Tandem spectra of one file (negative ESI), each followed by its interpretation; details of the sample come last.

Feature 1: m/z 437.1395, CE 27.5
m/z 437.1395 = 100 "C28H21O5- (precursor)"; 331.0979 = 5 "C21H15O4-"; 59.0124 = 4; 330.0901 = 3 "C21H14O4-•"; 329.0807 = 3; 275.1081 = 2 "C19H15O2-"; 303.1033 = 2 "C20H15O3-"; 263.1654 = 2; 107.0488 = 2; 273.0909 = 2; 419.1288 = 2 "C28H19O4-"; 93.0330 = 2; 289.0871 = 2 "C19H13O3-"; 301.0870 = 2 "C20H13O3-"; 317.0824 = 1 "C20H13O4-"; 271.0770 = 1 "C19H11O2-"; 119.0495 = 1; 261.0920 = 1 "C18H13O2-".
Tentative composition C28H21O5-. (p = 0.84).

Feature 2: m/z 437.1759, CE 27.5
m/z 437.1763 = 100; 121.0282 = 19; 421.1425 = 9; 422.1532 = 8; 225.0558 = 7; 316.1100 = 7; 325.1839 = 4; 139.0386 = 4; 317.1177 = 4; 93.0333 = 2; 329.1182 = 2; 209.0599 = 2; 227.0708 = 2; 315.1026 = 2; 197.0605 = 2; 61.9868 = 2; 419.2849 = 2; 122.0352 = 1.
Tentative composition C29H25O4-.

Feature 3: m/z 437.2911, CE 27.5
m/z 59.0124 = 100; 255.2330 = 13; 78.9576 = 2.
C25H41O6-; most likely C25H42O6 as [M-H]-. No structure assigned.

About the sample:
Species named by the depositors: Marchantia polymorpha
MS platform: Q Exactive
Study: Reference metabolome of Marchantia polymorpha, several tissues, redundant spectra removed
